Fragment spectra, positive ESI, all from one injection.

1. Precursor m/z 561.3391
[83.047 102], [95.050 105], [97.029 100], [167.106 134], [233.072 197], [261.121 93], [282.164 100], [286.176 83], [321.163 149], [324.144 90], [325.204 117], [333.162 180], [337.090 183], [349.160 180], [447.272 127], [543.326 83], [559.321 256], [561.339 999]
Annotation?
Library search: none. No formula scored well. Mass differences fit H2O to 543.326. By mass alone: 97.029 C5H5O2+. It comes off at 3.5 min.

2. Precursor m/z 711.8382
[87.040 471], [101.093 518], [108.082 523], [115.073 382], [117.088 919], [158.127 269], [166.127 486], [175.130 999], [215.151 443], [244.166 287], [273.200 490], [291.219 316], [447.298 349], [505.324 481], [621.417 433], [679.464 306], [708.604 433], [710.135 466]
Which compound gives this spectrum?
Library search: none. No formula scored well. By mass alone: 158.127 C7H16N3O+, 108.082 C7H10N+. It comes off at 6.8 min.

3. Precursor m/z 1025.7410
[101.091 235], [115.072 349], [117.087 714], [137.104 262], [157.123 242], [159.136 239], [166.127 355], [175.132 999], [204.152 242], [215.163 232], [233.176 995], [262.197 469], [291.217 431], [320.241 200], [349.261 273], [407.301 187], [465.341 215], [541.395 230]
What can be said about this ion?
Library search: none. No formula scored well. By mass alone: 157.123 C9H17O2+. It comes off at 6.8 min.

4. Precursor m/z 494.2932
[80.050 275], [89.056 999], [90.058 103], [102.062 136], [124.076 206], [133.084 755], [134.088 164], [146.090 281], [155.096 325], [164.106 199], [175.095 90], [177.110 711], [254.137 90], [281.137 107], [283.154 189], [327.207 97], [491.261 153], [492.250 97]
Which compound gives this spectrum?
Ion formula probably C27H44NO5S+. A better scan would help confirm this. It comes off at 2.9 min.
Assigned peaks: 327.207 = C25H27+; 281.137 = C15H21O5+; 254.137 = C13H20NO4+; 175.095 = C8H15O4+; 164.106 = C10H14NO+; 124.076 = C7H10NO+; 80.050 = C5H6N+

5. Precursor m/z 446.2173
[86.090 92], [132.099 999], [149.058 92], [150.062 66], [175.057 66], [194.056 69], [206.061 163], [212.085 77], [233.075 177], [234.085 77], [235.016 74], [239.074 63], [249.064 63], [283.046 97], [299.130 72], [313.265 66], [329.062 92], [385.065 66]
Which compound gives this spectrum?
Ion formula probably C24H32NO7+. It comes off at 0.4 min.

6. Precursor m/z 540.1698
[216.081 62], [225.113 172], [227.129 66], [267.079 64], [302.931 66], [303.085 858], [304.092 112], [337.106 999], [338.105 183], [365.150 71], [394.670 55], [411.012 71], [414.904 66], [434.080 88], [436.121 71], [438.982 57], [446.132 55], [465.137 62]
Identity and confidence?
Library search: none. Tentative formulas, best first: C28H30NO8S+ 0.12. It comes off at 2.0 min.

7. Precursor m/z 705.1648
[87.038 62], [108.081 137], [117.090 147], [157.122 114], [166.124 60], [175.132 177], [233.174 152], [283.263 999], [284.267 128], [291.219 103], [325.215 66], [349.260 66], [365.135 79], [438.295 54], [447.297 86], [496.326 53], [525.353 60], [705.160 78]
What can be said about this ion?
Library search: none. No formula scored well. By mass alone: 108.081 C7H10N+. It comes off at 6.8 min.

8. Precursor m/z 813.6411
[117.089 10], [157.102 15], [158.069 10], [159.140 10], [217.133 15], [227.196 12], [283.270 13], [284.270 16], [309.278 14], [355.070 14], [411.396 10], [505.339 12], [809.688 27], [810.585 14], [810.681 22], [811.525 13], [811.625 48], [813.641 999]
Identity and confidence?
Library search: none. No formula scored well. It comes off at 6.5 min.

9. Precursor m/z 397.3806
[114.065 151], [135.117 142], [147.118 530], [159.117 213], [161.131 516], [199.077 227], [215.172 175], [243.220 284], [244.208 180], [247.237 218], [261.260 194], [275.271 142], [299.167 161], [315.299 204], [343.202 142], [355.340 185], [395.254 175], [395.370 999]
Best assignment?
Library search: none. No formula scored well. By mass alone: 135.117 C10H15+. It comes off at 6.9 min.

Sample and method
Organism: Homo sapiens
Acquired on: maXis
Sample: clinical group: healthy; material: skin
Title: DrugMetabolism
